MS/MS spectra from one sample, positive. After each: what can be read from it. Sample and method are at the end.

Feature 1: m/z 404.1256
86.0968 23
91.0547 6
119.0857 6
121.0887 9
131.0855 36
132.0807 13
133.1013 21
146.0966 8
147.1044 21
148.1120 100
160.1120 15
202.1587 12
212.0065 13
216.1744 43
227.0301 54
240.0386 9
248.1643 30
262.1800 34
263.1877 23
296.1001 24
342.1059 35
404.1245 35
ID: Small ions: 160.1120 C11H14N+, 148.1120 C10H14N+, 146.0966 C10H12N+, 133.1013 C10H13+, 132.0807 C9H10N+, 131.0855 C10H11+, 119.0857 C9H11+, 91.0547 C7H7+, 86.0968 C5H12N+. Often a marker: 86.0968 (leucine or isoleucine immonium); isomers are possible. No formula scored well. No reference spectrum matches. RT = 3.0 min

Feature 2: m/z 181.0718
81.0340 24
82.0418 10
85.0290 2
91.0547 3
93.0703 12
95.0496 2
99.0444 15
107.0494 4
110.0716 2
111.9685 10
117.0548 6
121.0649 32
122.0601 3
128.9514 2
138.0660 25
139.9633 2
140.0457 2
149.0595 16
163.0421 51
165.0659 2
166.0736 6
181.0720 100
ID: Best ion formula, uncertain: C7H9N4O2+. RT = 0.9 min

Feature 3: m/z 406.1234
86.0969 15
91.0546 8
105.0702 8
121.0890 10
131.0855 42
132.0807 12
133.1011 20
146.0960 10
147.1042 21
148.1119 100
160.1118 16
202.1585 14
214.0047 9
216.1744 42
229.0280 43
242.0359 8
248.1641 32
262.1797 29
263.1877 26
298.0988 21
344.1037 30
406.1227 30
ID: Small ions: 160.1118 C11H14N+, 148.1119 C10H14N+, 146.0960 C10H12N+, 133.1011 C10H13+, 132.0807 C9H10N+, 131.0855 C10H11+, 105.0702 C8H9+, 91.0546 C7H7+, 86.0969 C5H12N+. Often a marker: 86.0969 (leucine or isoleucine immonium); isomers are possible. No formula scored well. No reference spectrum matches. RT = 3.0 min

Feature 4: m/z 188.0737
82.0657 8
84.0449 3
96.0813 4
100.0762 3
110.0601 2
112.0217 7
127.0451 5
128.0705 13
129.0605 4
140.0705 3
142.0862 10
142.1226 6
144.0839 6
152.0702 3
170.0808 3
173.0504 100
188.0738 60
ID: Best ion formula, uncertain: C8H14NO2S+. RT = 0.8 min.
Peak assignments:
82.0657 C5H8N+
112.0217 C5H6NS+ loss of C3H8O2
128.0705 C6H10NO2+ loss of C2H4S
142.0862 C7H12NO2+ loss of CH2S
144.0839 C7H14NS+ loss of CO2
188.0738 C8H14NO2S+ precursor

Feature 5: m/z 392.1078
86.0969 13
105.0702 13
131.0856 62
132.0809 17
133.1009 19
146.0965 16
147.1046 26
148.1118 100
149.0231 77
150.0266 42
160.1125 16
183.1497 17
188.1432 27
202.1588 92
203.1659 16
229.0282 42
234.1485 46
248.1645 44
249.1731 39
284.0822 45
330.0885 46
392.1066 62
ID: Small ions: 160.1125 C11H14N+, 148.1118 C10H14N+, 146.0965 C10H12N+, 133.1009 C10H13+, 132.0809 C9H10N+, 131.0856 C10H11+, 105.0702 C8H9+, 86.0969 C5H12N+. No formula scored well. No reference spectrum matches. RT = 2.7 min

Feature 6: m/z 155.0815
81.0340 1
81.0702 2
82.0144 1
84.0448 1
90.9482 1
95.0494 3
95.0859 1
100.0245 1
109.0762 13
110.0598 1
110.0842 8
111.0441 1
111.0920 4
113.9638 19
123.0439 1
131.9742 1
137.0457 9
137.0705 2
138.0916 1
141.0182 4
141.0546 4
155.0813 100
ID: Composition C7H11N2O2+; not identified further. RT = 0.8 min

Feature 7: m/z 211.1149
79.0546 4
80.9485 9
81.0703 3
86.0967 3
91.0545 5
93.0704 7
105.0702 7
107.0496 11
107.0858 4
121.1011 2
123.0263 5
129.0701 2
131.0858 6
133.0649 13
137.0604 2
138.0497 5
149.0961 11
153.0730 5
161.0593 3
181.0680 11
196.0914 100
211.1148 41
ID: Best ion formula, uncertain: C12H19OS+. RT = 1.9 min.
Peak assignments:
91.0545 C7H7+
93.0704 C7H9+
105.0702 C8H9+
107.0496 C7H7O+
123.0263 C7H7S+ loss of C5H12O
131.0858 C10H11+ loss of C2H8OS
133.0649 C9H9O+ loss of C3H10S
149.0961 C10H13O+ loss of C2H6S
153.0730 C9H13S+ loss of C3H6O
181.0680 C10H13OS+ loss of C2H6
196.0914 C11H16OS+•
211.1148 C12H19OS+ precursor

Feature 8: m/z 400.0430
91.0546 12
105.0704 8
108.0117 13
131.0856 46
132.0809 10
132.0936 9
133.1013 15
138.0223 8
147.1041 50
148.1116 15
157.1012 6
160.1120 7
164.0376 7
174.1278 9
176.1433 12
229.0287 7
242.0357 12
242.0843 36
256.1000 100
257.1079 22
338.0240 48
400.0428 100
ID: Small ions: 174.1278 C12H16N+, 160.1120 C11H14N+, 157.1012 C12H13+, 148.1116 C10H14N+, 133.1013 C10H13+, 132.0809 C9H10N+, 131.0856 C10H11+, 105.0704 C8H9+, 91.0546 C7H7+. No formula scored well. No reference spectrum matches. RT = 2.1 min

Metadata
Sample origin: Stachytarpheta cayennensis
MS platform: Q Exactive
Extract: methanol-water (4:1)
Latitude and longitude as deposited: 21.64 N, 158.07 W
Material: plant
Method: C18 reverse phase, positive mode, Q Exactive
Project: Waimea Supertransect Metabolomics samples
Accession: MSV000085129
